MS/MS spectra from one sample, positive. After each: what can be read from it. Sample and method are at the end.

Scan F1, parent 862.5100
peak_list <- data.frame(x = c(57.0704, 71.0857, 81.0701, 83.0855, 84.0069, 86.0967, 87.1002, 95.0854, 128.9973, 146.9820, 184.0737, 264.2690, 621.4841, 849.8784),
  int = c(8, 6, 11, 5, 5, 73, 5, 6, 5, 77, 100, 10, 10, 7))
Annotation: Small ions: 95.0854 C7H11+, 86.0967 C5H12N+, 81.0701 C6H9+, 71.0857 C5H11+, 57.0704 C4H9+. Formula: undetermined. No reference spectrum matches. Retention 7.4 min.

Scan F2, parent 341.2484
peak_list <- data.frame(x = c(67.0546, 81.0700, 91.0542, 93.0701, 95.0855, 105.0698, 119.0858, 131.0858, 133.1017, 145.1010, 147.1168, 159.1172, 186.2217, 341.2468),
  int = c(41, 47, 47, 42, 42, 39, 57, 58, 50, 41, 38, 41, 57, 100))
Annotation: Small ions: 159.1172 C12H15+, 147.1168 C11H15+, 145.1010 C11H13+, 133.1017 C10H13+, 131.0858 C10H11+, 119.0858 C9H11+, 105.0698 C8H9+, 95.0855 C7H11+, 93.0701 C7H9+, 91.0542 C7H7+, 81.0700 C6H9+, 67.0546 C5H7+. Formula: undetermined. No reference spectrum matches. Retention 7.4 min.

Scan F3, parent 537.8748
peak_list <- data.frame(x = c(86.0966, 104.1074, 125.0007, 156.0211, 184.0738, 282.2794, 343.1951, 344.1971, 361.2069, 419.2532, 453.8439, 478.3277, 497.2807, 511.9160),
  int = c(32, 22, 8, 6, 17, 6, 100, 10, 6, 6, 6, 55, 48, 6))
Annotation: Small ions: 104.1074 C5H14NO+, 86.0966 C5H12N+. Formula: undetermined. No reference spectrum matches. Retention 7.7 min.

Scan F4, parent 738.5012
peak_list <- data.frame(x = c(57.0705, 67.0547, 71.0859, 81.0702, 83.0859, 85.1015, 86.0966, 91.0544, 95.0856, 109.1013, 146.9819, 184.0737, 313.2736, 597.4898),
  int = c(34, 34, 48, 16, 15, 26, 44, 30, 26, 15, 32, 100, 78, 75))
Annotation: Tentative composition C39H74NNaO8P+. Likely class: Glycerophospholipids. Another ion of the same compound would help confirm this. (p = 0.84). Retention 7.3 min.
Annotated peaks: 57.0705: C4H9+; 67.0547: C5H7+; 71.0859: C5H11+; 81.0702: C6H9+; 83.0859: C6H11+; 85.1015: C6H13+; 86.0966: C5H12N+; 91.0544: C7H7+; 95.0856: C7H11+; 109.1013: C8H13+; 146.9819: C2H5NaO4P+; 313.2736: C19H37O3+

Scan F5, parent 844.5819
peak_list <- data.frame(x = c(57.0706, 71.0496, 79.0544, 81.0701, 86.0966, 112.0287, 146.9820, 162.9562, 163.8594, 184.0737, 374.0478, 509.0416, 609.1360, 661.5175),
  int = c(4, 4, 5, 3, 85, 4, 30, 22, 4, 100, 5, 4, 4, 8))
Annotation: Tentative composition C47H84NNaO8P+. Likely class: Glycerophospholipids. Another ion of the same compound would help confirm this. (p = 0.88). Retention 9.3 min.
Annotated peaks: 71.0496: C4H7O+; 79.0544: C6H7+; 86.0966: C5H12N+; 146.9820: C2H5NaO4P+

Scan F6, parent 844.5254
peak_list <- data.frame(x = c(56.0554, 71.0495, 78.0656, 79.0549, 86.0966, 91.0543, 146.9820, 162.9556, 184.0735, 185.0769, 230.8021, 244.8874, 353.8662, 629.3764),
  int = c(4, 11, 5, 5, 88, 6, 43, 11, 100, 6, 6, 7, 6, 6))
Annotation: Small ions: 91.0543 C7H7+, 86.0966 C5H12N+, 79.0549 C6H7+, 71.0495 C4H7O+. Formula: undetermined. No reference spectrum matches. Retention 9.3 min.

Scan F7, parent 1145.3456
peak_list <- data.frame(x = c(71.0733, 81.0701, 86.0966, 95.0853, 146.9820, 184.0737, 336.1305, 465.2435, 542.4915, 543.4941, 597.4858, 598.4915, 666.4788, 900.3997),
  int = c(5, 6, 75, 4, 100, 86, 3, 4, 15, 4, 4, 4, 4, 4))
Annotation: Small ions: 86.0966 C5H12N+, 81.0701 C6H9+. Formula: undetermined. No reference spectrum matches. Retention 8.6 min.

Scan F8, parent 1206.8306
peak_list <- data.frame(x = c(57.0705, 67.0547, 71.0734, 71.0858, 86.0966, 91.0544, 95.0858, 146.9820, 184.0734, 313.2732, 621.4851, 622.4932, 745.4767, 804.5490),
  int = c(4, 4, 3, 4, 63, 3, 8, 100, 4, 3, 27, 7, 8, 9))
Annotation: Small ions: 95.0858 C7H11+, 86.0966 C5H12N+. Formula: undetermined. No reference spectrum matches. Retention 7.3 min.

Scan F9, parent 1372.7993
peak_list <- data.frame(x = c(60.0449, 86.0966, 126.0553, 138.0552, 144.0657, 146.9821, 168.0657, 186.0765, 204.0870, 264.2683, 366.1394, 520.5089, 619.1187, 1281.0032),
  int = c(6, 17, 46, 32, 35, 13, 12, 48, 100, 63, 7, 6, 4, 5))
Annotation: [M+H]+ of C65H117N3O27; a weak lead is CCCCCCCCCCCCCC=CC(O)C(COC1OC(CO)C(OC2OC(CO)C(OC3OC(CO)C(O)C(O)C3NC(C)=O)C(OC3(C(=O)O)CC(O)C(NC(=O)CO)C(C(O)C(O)CO)O3)C2O)C(O)C1O)NC(=O)CCCCCCCCCCCCCCC or something close to it. Likely class: Sphingolipids. (p = 0.52). Retention 7.3 min.
Possible structures for C65H117N3O27 [M+H]+ (probability): CCCCCCCCCCCCCC=CC(O)C(COC1OC(CO)C(OC2OC(CO)C(OC3OC(CO)C(O)C(O)C3NC(C)=O)C(OC3(C(=O)O)CC(O)C(NC(=O)CO)C(C(O)C(O)CO)O3)C2O)C(O)C1O)NC(=O)CCCCCCCCCCCCCCC (38%); something else (62%)
Annotated peaks: 60.0449: C2H6NO+; 86.0966: C5H12N+; 126.0553: C6H8NO2+; 138.0552: C7H8NO2+; 144.0657: C6H10NO3+; 168.0657: C8H10NO3+; 186.0765: C8H12NO4+; 204.0870: C8H14NO5+; 264.2683: C18H34N+; 366.1394: C14H24NO10+

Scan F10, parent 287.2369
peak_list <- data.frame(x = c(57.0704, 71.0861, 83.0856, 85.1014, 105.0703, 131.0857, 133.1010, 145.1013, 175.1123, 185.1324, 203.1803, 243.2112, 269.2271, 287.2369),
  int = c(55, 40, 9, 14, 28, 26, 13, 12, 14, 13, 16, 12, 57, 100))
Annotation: Ion formula C20H31O+; adduct and structure open. A better scan would help confirm this. (p = 0.98). Retention 7.9 min.
Annotated peaks: 57.0704: C4H9+; 71.0861: C5H11+; 83.0856: C6H11+; 85.1014: C6H13+; 105.0703: C8H9+ (loss of C12H22O); 131.0857: C10H11+ (loss of C10H20O); 133.1010: C10H13+ (loss of C10H18O); 145.1013: C11H13+ (loss of C9H18O); 175.1123: C12H15O+ (loss of C8H16); 185.1324: C14H17+ (loss of C6H14O); 203.1803: C15H23+ (loss of C5H8O); 243.2112: C18H27+ (loss of C2H4O); 269.2271: C20H29+ (loss of H2O); 287.2369: precursor
